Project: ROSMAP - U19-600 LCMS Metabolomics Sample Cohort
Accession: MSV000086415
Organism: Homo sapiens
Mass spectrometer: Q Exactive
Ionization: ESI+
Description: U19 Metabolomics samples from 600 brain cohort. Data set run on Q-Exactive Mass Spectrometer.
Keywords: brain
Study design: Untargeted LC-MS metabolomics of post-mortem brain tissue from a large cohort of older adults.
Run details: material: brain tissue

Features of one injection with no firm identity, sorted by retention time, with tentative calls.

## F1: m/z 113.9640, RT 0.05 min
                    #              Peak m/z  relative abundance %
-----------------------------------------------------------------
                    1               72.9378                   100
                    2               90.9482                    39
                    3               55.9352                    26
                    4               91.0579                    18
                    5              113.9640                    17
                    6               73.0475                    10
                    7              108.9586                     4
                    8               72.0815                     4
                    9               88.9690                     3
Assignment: Likely iron adduct ion: FeC2H4NO+. Confidence 0.97.

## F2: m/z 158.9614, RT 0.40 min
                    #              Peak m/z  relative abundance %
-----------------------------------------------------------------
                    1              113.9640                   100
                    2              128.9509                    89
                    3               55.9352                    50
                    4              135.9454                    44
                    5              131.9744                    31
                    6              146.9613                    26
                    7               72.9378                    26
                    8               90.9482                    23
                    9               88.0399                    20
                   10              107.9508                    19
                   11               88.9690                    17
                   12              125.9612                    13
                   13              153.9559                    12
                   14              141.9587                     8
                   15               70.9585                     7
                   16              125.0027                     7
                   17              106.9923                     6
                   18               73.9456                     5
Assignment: Reads as inorganic or metal-containing ion. Confidence 0.80.

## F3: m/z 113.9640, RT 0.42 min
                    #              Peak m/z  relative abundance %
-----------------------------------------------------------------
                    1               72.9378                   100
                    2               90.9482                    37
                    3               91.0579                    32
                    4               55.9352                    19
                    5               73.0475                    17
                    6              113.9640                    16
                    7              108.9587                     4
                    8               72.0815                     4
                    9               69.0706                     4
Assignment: Likely iron adduct ion: FeC2H4NO+. Confidence 0.97.

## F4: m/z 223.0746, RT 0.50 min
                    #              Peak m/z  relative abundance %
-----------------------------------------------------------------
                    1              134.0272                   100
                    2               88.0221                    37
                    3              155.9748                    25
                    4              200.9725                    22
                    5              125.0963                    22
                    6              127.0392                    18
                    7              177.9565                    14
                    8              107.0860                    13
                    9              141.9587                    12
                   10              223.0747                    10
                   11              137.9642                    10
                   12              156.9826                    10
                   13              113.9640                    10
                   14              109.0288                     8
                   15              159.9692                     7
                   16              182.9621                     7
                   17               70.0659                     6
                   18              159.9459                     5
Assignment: [M+H]+ of C7H14N2O4S, probably Cystathionine, NC(CCSCC(N)C(=O)O)C(=O)O. Confidence 0.76.
Peak formulas, by exact mass: 223.0747 = C7H15N2O4S+ (precursor); 134.0272 = C4H8NO2S+ (C3H7NO2 lost); 127.0392 = C6H7O3+ (CH8N2OS lost); 113.9640 = C3NO2S+ (C4H15NO2 lost); 109.0288 = C6H5O2+ (CH10N2O2S lost); 88.0221 = C3H6NS+ (C4H9NO4 lost); 70.0659 = C4H8N+ (C3H7NO4S lost)
Ranked candidates for C7H14N2O4S [M+H]+: 76% Cystathionine, NC(CCSCC(N)C(=O)O)C(=O)O; 24% none of these

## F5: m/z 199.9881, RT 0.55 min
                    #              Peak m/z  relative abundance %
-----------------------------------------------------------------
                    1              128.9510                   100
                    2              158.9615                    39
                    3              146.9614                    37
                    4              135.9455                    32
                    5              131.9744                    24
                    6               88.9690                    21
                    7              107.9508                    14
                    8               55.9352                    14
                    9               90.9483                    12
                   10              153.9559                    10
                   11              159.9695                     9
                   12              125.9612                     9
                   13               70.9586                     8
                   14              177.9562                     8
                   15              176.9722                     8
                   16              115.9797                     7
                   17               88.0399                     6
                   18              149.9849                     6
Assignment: Reads as inorganic or metal-containing ion. Confidence 0.80.

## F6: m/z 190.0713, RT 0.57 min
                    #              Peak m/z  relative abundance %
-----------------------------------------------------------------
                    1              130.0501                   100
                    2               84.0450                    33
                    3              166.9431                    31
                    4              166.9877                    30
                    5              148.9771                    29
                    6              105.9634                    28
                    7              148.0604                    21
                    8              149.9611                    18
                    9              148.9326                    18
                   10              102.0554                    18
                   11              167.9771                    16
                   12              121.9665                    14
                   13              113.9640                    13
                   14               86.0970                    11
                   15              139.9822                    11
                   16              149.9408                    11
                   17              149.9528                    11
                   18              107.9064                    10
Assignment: Tentatively N-acetyl-dl-glutamic acid, CC(=O)NC(CCC(=O)O)C(=O)O (C7H11NO5, [M+H]+). Much of the strong signal is not assigned to this ion.

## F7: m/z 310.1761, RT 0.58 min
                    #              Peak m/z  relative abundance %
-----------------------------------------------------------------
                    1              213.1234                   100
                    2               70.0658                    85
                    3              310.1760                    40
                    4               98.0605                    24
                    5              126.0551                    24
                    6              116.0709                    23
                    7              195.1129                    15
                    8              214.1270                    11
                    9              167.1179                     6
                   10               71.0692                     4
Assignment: Likely Pro-Pro-Pro, O=C(O)C1CCCN1C(=O)C1CCCN1C(=O)C1CCCN1 or a close isomer (C15H23N3O4, [M+H]+). Confidence 0.79.
Peak formulas, by exact mass: 310.1760 = C15H24N3O4+ (precursor); 213.1234 = C10H17N2O3+ (C5H7NO lost); 195.1129 = C10H15N2O2+ (C5H9NO2 lost); 167.1179 = C9H15N2O+ (C6H9NO3 lost); 126.0551 = C6H8NO2+ (C9H16N2O2 lost); 116.0709 = C5H10NO2+ (C10H14N2O2 lost); 98.0605 = C5H8NO+; 70.0658 = C4H8N+
Ranked candidates for C15H23N3O4 [M+H]+: 79% Pro-Pro-Pro, O=C(O)C1CCCN1C(=O)C1CCCN1C(=O)C1CCCN1; 21% none of these

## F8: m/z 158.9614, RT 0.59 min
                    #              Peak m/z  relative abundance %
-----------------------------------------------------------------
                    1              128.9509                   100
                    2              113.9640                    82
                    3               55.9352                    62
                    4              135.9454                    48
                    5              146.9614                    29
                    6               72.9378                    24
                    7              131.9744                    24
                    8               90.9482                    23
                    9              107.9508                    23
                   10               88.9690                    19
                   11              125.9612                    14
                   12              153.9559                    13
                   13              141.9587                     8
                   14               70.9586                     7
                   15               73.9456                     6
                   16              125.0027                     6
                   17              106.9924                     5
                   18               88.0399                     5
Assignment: Reads as inorganic or metal-containing ion. Confidence 0.80.

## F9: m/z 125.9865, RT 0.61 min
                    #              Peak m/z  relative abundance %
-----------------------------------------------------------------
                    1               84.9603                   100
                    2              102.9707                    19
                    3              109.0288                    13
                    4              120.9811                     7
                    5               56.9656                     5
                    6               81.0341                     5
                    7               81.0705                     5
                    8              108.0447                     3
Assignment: Likely calcium adduct ion: CaC3H4NO2+. Confidence 0.65.

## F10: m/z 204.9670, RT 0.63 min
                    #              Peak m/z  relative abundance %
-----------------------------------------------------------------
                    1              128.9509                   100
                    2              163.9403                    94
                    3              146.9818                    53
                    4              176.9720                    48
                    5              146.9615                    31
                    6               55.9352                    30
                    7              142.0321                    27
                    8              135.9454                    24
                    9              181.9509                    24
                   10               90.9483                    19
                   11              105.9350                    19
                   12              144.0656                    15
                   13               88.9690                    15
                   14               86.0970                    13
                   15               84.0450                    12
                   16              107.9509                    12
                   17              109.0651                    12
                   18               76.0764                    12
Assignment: Reads as inorganic or metal-containing ion. Confidence 0.80.

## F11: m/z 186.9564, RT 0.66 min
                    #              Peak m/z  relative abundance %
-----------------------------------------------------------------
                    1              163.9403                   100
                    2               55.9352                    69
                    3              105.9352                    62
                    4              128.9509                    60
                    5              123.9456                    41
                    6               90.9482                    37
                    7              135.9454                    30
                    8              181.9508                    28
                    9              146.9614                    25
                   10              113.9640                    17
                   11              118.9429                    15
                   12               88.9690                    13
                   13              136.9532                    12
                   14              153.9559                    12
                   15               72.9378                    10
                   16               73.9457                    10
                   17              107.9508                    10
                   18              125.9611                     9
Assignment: Reads as inorganic or metal-containing ion. Confidence 0.80.

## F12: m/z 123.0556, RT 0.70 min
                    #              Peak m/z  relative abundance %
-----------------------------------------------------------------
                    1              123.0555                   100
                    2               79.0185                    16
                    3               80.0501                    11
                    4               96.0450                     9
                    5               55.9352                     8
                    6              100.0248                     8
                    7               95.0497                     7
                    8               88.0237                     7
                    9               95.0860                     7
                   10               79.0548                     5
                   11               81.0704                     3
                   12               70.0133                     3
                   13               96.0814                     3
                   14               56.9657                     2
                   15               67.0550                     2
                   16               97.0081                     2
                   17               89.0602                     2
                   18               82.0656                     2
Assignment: [M+H]+ of C6H6N2O, probably Nicotinamide, NC(=O)c1cccnc1.

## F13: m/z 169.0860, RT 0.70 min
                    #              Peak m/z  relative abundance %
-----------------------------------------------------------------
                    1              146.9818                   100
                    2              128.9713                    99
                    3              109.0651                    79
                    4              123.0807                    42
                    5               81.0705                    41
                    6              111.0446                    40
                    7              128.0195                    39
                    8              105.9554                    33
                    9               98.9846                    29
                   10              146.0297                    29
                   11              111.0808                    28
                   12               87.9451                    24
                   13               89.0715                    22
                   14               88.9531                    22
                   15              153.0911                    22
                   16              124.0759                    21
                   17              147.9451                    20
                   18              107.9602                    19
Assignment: Ion formula C9H13O3+; adduct and structure open. A better scan would help confirm this. Much of the strong signal is not assigned to this ion.

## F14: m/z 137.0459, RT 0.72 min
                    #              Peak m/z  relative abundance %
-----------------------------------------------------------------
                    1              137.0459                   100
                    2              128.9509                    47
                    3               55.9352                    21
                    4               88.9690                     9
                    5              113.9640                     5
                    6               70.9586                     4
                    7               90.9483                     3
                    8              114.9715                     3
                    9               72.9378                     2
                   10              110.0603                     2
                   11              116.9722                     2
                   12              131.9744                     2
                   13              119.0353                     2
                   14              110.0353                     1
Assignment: Ion formula C5H5N4O+; adduct and structure open. A better scan would help confirm this.

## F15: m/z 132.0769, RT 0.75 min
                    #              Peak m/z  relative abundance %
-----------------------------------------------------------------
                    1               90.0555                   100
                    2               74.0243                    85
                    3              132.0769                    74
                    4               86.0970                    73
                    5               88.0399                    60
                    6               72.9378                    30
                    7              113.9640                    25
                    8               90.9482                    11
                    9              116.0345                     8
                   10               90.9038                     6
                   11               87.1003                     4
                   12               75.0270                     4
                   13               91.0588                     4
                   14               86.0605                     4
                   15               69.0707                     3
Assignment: [M+H]+ of C4H9N3O2, probably Creatine, CN(CC(=O)O)C(=N)N. Confidence 0.84.
Peak formulas, by exact mass: 132.0769 = C4H10N3O2+ (precursor); 90.0555 = C3H8NO2+ (CH2N2 lost); 88.0399 = C3H6NO2+ (CH4N2 lost); 74.0243 = C2H4NO2+ (C2H6N2 lost)
Ranked candidates for C4H9N3O2 [M+H]+: 84% Creatine, CN(CC(=O)O)C(=N)N; 16% none of these

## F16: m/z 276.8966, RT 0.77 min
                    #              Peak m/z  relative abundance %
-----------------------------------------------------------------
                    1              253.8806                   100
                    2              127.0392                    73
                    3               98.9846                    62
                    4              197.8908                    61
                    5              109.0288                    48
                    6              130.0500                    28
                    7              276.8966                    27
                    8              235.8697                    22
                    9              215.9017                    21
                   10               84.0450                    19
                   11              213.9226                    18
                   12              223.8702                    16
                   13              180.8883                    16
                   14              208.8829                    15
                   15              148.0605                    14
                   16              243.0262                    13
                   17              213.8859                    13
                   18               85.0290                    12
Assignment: Reads as inorganic or metal-containing ion. Confidence 0.80.

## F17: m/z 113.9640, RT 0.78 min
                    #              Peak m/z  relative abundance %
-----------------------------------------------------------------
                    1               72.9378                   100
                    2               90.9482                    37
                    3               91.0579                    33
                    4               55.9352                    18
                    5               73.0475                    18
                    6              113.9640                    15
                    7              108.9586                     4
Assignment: Likely iron adduct ion: FeC2H4NO+. Confidence 0.97.

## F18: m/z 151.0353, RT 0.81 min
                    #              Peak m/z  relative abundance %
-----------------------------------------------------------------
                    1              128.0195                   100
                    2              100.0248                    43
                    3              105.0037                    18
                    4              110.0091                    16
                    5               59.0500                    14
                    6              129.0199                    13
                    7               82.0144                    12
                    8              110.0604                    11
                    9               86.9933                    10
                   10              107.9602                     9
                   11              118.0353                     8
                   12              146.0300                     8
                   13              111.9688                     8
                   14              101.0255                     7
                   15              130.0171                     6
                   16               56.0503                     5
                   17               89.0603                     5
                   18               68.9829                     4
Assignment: Likely magnesium adduct ion: MgC5H7N2O2+. Confidence 0.79.

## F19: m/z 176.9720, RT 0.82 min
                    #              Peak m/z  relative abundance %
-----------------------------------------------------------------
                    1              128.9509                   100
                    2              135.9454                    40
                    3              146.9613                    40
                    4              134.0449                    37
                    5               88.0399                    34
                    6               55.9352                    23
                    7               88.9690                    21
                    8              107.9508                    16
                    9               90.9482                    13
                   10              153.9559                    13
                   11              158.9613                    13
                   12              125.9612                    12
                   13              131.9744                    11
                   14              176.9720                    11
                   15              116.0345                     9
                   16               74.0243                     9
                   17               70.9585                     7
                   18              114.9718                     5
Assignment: Reads as inorganic or metal-containing ion. Confidence 0.80.

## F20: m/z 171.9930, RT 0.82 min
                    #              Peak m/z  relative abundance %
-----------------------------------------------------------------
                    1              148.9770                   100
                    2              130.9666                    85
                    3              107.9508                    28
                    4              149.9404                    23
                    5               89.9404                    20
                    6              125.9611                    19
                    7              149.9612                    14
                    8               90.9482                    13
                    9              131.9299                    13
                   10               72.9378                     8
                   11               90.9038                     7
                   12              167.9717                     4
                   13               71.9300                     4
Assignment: Reads as inorganic or metal-containing ion. Confidence 0.80.

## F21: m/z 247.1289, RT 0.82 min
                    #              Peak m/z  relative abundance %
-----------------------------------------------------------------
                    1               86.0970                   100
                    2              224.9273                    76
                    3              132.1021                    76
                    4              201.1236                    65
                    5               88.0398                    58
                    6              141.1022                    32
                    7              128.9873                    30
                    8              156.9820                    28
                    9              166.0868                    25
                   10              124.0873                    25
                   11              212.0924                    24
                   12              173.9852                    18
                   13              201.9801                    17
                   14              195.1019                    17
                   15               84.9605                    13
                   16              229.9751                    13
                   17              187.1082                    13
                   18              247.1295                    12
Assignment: Likely formula C10H18N2O5 ([M+H]+, ion C10H19N2O5+). Confidence 0.79.
Peak formulas, by exact mass: 247.1295 = C10H19N2O5+ (precursor); 212.0924 = C10H14NO4+ (H2O + NH3 lost); 201.1236 = C9H17N2O3+ (CH2O2 lost); 187.1082 = C8H15N2O3+ (C2H4O2 lost); 166.0868 = C9H12NO2+ (CH7NO3 lost); 141.1022 = C7H13N2O+ (C3H6O4 lost); 132.1021 = C6H14NO2+ (C4H5NO3 lost); 88.0398 = C3H6NO2+ (C7H13NO3 lost); 86.0970 = C5H12N+ (C5H7NO5 lost)
Ranked candidates for C10H18N2O5 [M+H]+: 7% Asp-Ile, CCC(C)C(NC(=O)C(N)CC(=O)O)C(=O)O; 4% aspartylleucine, CC(C)CC(NC(=O)C(N)CC(=O)O)C(=O)O; 89% none of these

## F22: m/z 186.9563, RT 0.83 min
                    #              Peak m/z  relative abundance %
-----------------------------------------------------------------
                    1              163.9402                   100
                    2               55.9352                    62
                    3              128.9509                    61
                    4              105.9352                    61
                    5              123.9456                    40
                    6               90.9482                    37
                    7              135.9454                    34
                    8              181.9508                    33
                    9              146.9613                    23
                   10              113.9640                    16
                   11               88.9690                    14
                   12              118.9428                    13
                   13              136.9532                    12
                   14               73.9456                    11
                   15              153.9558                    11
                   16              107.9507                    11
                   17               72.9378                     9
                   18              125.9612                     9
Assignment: Reads as inorganic or metal-containing ion. Confidence 0.80.

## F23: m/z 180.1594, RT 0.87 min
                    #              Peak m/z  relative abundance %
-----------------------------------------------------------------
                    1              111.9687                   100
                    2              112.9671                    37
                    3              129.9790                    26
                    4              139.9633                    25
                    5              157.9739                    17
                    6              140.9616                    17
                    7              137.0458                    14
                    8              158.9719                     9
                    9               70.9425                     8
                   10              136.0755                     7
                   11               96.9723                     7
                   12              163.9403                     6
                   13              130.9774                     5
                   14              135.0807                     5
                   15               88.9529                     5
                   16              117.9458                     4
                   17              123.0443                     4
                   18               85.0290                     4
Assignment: Reads as inorganic or metal-containing ion. A better scan would help confirm this. Confidence 0.78.

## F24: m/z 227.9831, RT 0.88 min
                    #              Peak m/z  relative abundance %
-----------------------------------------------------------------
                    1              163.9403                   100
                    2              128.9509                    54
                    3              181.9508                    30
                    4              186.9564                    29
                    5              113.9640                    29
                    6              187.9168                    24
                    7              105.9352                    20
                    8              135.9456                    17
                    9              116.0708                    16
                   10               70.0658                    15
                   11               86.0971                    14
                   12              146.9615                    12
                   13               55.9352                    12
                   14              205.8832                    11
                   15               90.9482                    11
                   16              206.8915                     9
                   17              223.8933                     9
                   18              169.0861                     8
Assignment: Reads as inorganic or metal-containing ion. Confidence 0.80.

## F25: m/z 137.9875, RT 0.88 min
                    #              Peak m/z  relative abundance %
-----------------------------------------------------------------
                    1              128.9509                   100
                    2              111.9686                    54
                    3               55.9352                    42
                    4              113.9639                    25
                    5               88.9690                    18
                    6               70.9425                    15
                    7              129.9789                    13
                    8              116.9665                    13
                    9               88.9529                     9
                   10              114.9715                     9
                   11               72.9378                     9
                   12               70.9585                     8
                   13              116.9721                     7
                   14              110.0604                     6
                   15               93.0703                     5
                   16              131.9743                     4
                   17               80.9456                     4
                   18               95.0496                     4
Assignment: Reads as inorganic or metal-containing ion. Confidence 0.80.
